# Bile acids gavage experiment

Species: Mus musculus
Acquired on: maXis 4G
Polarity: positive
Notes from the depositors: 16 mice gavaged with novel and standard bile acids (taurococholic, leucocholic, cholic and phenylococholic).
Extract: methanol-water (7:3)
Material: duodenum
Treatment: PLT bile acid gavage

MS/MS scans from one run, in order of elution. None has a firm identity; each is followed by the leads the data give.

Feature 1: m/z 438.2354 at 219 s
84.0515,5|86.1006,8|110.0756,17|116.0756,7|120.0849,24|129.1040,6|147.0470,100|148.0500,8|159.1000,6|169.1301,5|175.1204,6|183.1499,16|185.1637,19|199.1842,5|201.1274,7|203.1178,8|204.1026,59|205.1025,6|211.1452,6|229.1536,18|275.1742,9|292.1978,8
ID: Ion formula probably C25H32N3O4+. A better scan would help confirm this. Some main peaks are unassigned, so the spectrum may be mixed.

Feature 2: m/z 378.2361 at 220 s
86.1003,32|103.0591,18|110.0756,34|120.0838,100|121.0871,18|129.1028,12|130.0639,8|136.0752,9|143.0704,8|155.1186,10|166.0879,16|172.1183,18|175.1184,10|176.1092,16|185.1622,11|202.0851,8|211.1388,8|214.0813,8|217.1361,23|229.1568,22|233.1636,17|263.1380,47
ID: Fragments: 155.1186 C8H15N2O+, 143.0704 C7H11O3+, 136.0752 C8H10NO+, 129.1028 C6H13N2O+. Ion formula C20H32N3O4+; adduct and structure open. Some main peaks are unassigned, so the spectrum may be mixed.

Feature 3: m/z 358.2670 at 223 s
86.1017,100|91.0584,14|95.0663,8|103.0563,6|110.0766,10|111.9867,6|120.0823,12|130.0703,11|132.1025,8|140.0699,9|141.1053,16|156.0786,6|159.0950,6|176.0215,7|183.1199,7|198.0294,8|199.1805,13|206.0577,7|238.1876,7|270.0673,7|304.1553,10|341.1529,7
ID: By mass alone: 132.1025 C6H14NO2+. No confident formula. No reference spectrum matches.

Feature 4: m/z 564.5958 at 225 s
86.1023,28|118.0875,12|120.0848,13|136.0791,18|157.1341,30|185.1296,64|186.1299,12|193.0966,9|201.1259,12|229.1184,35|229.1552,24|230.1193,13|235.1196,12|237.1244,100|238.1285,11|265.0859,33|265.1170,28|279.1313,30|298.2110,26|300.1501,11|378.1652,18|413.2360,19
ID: By mass alone: 157.1341 C8H17N2O+. No confident formula. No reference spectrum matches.

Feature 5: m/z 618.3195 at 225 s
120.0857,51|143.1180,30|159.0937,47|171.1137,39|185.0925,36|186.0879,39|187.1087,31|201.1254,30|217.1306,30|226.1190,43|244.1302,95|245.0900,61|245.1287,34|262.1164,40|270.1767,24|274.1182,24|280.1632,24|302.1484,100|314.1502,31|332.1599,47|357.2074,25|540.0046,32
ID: Ion formula probably C29H44N7O8+. This spectrum alone may not be enough to confirm it. Confidence 0.60.

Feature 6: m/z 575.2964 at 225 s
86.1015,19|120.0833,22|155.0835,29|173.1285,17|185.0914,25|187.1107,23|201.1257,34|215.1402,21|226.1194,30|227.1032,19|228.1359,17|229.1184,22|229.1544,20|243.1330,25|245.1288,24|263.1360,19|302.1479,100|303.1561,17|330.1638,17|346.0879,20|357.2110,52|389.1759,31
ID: By mass alone: 173.1285 C8H17N2O2+. No confident formula. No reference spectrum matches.

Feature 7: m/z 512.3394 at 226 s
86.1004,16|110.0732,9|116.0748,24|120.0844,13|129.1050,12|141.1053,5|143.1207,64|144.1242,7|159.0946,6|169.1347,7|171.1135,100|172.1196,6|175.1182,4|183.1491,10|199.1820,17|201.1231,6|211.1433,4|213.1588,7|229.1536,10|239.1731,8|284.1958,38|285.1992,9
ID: Fragment formulas: 183.1491 C10H19N2O+, 171.1135 C8H15N2O2+. Ion C25H46N5O6+, likely [M+H]+ of C25H45N5O6; structure open.

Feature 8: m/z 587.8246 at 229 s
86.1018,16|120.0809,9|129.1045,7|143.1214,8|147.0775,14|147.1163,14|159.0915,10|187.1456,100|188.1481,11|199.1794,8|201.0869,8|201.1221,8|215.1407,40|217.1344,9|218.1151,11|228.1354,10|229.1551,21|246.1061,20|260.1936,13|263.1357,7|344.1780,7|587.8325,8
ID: By mass alone: 159.0915 C10H11N2+, 147.1163 C11H15+, 120.0809 C8H10N+. No confident formula. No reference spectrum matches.
